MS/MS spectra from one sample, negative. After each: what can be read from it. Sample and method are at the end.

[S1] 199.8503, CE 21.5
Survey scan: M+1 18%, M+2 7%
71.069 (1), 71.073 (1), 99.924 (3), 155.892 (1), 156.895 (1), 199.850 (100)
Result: Likely inorganic or metal-containing ion. A better scan would help confirm this. It comes off at 3.6 min.

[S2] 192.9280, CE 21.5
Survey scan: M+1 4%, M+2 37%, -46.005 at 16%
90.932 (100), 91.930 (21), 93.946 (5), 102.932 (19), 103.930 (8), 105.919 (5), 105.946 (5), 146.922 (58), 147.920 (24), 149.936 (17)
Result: Likely inorganic or metal-containing ion. It comes off at 3.6 min.

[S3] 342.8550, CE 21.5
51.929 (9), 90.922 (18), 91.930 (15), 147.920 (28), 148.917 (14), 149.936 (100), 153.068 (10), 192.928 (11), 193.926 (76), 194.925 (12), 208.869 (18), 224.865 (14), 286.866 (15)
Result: Likely inorganic or metal-containing ion. It comes off at 3.6 min.

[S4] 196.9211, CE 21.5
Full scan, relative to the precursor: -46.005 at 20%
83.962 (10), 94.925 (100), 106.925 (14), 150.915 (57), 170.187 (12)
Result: Likely inorganic or metal-containing ion. A better scan would help confirm this. It comes off at 3.6 min.

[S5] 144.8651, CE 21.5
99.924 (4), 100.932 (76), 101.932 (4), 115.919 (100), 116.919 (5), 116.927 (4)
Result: Likely inorganic or metal-containing ion. The spectrum may be mixed. It comes off at 3.6 min.

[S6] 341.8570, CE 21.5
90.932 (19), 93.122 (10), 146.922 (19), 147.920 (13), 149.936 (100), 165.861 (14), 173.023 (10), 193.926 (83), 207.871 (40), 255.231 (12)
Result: Likely inorganic or metal-containing ion. It comes off at 3.7 min.

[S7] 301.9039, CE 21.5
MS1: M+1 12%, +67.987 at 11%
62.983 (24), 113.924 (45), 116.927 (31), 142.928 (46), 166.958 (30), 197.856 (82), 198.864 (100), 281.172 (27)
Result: Likely inorganic or metal-containing ion. It comes off at 3.7 min.

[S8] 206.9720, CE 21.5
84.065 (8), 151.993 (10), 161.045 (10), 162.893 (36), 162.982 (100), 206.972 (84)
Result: Likely inorganic or metal-containing ion. A better scan would help confirm this. It comes off at 3.7 min.

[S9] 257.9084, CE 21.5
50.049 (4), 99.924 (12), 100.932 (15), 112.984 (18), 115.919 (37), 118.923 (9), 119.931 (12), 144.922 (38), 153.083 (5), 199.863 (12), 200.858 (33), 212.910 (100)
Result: Likely inorganic or metal-containing ion. It comes off at 3.7 min.

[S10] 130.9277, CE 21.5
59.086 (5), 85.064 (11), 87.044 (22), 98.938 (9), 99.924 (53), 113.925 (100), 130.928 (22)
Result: Likely inorganic or metal-containing ion. It comes off at 3.7 min.

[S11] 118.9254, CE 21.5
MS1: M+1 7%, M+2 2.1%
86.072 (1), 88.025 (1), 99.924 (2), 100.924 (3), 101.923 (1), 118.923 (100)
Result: Likely inorganic or metal-containing ion. It comes off at 3.7 min.

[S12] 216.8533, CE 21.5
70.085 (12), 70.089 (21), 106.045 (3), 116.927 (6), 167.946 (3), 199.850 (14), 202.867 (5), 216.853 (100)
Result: Likely inorganic or metal-containing ion. A better scan would help confirm this. It comes off at 3.7 min.

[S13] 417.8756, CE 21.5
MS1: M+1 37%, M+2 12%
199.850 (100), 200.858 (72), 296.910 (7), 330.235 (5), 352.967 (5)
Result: Likely inorganic or metal-containing ion. It comes off at 3.7 min.

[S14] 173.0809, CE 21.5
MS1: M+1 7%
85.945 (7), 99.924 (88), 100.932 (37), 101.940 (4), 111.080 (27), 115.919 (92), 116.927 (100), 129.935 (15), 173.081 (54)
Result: Likely inorganic or metal-containing ion. It comes off at 3.7 min.

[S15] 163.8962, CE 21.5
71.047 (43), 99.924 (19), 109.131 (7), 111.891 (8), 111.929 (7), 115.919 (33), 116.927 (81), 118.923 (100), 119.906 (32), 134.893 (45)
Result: Likely inorganic or metal-containing ion. It comes off at 3.7 min.

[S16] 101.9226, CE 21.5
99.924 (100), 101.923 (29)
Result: Likely inorganic or metal-containing ion. The spectrum may be mixed. It comes off at 3.7 min.

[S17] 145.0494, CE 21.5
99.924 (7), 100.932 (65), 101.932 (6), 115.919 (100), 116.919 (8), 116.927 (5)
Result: Likely inorganic or metal-containing ion. The spectrum may be mixed. It comes off at 3.7 min.

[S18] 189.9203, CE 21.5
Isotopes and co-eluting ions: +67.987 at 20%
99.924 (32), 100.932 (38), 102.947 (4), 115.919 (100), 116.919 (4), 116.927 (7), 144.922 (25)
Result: Likely inorganic or metal-containing ion. It comes off at 3.7 min.

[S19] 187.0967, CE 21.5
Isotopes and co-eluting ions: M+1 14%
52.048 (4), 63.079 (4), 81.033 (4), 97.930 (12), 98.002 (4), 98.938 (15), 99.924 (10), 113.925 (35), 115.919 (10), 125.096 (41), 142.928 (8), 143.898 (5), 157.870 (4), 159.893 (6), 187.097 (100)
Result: Likely inorganic or metal-containing ion. A better scan would help confirm this. It comes off at 3.7 min.

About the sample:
Source: Solanum lycopersicum
Mass spectrometer: Thermo Q Exactive Plus Orbitrap
Treatment: control (no waterlogging)
Extract: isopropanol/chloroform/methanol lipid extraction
Strain: Moneymaker
Method: C30 reversed phase, negative mode
Material: roots
Sample: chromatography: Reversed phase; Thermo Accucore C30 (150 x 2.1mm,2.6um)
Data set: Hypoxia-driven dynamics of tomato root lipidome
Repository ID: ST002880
